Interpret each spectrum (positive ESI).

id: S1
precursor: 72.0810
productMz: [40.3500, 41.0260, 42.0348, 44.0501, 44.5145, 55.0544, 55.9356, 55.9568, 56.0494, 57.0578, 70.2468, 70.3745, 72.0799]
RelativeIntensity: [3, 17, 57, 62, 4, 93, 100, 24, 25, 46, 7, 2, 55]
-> Best ion formula, uncertain: C4H10N+.
Annotated peaks: 72.0799 C4H10N+ precursor | 56.0494 C3H6N+ (loss of CH4) | 55.0544 C4H7+ (loss of NH3) | 44.0501 C2H6N+ (loss of C2H4) | 42.0348 C2H4N+ (loss of C2H6)

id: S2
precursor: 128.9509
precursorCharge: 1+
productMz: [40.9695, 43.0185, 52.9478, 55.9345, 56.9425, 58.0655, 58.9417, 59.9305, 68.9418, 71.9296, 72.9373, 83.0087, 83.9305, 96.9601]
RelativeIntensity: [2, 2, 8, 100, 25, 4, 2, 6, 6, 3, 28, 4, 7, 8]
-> Reads as inorganic or metal-containing ion.

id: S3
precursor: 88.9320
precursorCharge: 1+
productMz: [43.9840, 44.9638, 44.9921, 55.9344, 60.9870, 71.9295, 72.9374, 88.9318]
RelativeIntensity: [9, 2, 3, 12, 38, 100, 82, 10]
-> Reads as inorganic or metal-containing ion.

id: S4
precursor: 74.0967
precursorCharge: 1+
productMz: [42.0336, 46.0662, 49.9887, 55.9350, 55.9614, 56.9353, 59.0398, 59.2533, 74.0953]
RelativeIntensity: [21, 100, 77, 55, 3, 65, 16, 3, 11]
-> Ion formula C4H12N+; adduct and structure open. Possibly formed in the source. Some main peaks are unassigned, so the spectrum may be mixed.

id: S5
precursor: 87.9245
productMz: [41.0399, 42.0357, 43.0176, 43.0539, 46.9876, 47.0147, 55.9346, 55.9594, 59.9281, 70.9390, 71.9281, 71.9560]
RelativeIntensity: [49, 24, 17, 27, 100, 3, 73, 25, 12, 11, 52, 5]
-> Reads as inorganic or metal-containing ion.

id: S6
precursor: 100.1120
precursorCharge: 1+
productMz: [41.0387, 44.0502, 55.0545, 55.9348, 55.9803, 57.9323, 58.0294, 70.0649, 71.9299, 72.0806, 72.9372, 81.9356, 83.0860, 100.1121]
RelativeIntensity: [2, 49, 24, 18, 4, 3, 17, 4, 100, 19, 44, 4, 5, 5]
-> C6H14N+; most likely C6H13N as [M+H]+. No structure assigned. Some main peaks are unassigned, so the spectrum may be mixed.

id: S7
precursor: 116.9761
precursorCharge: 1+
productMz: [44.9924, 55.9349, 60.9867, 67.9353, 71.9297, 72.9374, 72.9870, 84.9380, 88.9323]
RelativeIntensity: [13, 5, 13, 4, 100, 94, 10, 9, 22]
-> Reads as inorganic or metal-containing ion.

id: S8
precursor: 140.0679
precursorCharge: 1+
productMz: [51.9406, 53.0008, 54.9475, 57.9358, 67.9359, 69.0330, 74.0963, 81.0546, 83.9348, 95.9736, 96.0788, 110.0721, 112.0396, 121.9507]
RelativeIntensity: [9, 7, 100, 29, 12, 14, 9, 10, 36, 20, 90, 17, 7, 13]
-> Best ion formula, uncertain: C5H11NNaO2+. This spectrum alone may not be enough to confirm it. Some main peaks are unassigned, so the spectrum may be mixed.

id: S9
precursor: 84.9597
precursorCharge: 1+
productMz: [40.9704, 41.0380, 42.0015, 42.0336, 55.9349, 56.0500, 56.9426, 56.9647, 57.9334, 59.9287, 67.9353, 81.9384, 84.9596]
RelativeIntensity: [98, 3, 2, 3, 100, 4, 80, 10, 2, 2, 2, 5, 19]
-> Reads as inorganic or metal-containing ion.

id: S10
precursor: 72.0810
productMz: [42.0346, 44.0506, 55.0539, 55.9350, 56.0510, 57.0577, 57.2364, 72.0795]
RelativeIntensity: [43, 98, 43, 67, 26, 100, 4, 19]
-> Best ion formula, uncertain: C4H10N+.
Annotated peaks: 72.0795 C4H10N+ precursor | 55.0539 C4H7+ (loss of NH3) | 44.0506 C2H6N+ (loss of C2H4) | 42.0346 C2H4N+ (loss of C2H6)

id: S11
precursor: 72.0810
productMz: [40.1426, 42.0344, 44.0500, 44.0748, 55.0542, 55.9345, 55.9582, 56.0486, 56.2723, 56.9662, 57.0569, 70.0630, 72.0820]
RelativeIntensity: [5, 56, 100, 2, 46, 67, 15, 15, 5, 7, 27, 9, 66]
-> Best ion formula, uncertain: C4H10N+.
Annotated peaks: 72.0820 C4H10N+ precursor | 56.0486 C3H6N+ (loss of CH4) | 55.0542 C4H7+ (loss of NH3) | 44.0500 C2H6N+ (loss of C2H4) | 42.0344 C2H4N+ (loss of C2H6)

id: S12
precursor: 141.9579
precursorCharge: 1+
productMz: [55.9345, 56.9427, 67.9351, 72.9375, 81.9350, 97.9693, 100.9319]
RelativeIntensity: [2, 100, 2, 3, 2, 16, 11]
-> Reads as inorganic or metal-containing ion.

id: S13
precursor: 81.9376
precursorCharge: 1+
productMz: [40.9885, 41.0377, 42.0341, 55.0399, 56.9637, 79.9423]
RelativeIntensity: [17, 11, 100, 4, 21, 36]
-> Reads as inorganic or metal-containing ion.

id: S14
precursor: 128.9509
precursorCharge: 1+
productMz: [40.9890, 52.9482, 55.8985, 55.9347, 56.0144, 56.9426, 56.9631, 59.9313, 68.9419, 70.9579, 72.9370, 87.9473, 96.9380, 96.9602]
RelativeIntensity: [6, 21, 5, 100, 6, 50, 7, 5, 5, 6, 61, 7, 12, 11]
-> Reads as inorganic or metal-containing ion.

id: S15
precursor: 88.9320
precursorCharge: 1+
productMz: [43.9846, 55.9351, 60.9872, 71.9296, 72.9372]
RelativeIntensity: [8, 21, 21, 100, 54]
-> Reads as inorganic or metal-containing ion.

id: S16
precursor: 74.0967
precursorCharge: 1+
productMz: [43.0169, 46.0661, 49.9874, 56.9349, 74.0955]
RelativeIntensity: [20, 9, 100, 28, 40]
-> Ion formula C4H12N+; adduct and structure open. Possibly formed in the source. Some main peaks are unassigned, so the spectrum may be mixed.

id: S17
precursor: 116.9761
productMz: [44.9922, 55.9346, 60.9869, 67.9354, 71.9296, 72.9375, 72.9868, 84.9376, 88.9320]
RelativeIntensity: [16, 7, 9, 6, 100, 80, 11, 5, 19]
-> Reads as inorganic or metal-containing ion.

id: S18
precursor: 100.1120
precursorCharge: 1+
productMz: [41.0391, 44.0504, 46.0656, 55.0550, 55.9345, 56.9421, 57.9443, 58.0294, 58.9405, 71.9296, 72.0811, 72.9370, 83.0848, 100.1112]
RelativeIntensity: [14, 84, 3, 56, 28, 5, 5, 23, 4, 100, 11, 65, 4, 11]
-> C6H14N+; most likely C6H13N as [M+H]+. No structure assigned. Some main peaks are unassigned, so the spectrum may be mixed.

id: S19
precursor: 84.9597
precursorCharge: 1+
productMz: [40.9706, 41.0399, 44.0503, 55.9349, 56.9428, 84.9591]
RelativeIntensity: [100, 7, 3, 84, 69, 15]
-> Reads as inorganic or metal-containing ion.

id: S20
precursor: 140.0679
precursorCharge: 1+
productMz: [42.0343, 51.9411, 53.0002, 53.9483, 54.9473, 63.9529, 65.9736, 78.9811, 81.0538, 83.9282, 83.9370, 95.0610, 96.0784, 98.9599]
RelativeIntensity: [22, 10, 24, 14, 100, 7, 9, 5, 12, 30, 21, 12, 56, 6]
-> Best ion formula, uncertain: C5H11NNaO2+. This spectrum alone may not be enough to confirm it. Some main peaks are unassigned, so the spectrum may be mixed.

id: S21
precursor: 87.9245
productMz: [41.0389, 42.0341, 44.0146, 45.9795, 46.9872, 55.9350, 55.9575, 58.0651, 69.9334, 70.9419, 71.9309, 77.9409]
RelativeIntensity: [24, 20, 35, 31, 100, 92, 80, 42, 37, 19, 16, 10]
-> Reads as inorganic or metal-containing ion.

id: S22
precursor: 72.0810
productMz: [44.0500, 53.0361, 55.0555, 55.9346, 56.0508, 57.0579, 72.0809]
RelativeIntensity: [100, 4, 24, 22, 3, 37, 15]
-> Best ion formula, uncertain: C4H10N+.
Annotated peaks: 72.0809 C4H10N+ precursor | 55.0555 C4H7+ (loss of NH3) | 44.0500 C2H6N+ (loss of C2H4)

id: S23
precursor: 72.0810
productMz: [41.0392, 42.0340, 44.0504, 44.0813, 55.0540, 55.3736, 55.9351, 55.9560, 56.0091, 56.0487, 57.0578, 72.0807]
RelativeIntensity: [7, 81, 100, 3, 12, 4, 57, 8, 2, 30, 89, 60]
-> Best ion formula, uncertain: C4H10N+.
Annotated peaks: 72.0807 C4H10N+ precursor | 56.0487 C3H6N+ (loss of CH4) | 55.0540 C4H7+ (loss of NH3) | 44.0504 C2H6N+ (loss of C2H4) | 42.0340 C2H4N+ (loss of C2H6) | 41.0392 C3H5+ (loss of CH5N)

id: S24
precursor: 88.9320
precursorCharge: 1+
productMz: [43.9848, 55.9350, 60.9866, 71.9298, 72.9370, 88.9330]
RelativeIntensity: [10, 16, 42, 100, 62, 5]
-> Reads as inorganic or metal-containing ion.

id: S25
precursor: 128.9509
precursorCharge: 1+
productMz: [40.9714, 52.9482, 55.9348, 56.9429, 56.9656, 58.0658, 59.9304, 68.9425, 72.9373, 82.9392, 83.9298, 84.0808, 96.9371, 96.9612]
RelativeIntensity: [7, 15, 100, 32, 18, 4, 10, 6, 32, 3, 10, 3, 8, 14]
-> Reads as inorganic or metal-containing ion.

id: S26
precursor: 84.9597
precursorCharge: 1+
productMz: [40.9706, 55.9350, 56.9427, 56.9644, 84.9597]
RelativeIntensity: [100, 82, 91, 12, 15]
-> Reads as inorganic or metal-containing ion.

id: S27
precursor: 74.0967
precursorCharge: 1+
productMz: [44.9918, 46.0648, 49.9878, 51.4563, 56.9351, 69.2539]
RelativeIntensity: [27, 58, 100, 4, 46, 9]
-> Best ion formula, uncertain: C4H12N+.

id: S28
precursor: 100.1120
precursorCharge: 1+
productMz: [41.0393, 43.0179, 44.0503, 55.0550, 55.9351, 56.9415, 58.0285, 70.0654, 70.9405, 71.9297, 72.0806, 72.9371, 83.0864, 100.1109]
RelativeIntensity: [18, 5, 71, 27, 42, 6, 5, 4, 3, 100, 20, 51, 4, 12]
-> C6H14N+; most likely C6H13N as [M+H]+. No structure assigned. Some main peaks are unassigned, so the spectrum may be mixed.

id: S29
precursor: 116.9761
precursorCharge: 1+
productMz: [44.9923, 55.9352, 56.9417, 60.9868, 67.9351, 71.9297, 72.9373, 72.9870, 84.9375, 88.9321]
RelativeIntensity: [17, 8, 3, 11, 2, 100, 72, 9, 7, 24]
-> Reads as inorganic or metal-containing ion.

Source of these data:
Sample origin: Homo sapiens
MS platform: 6545 Q-TOF LC/MS
Data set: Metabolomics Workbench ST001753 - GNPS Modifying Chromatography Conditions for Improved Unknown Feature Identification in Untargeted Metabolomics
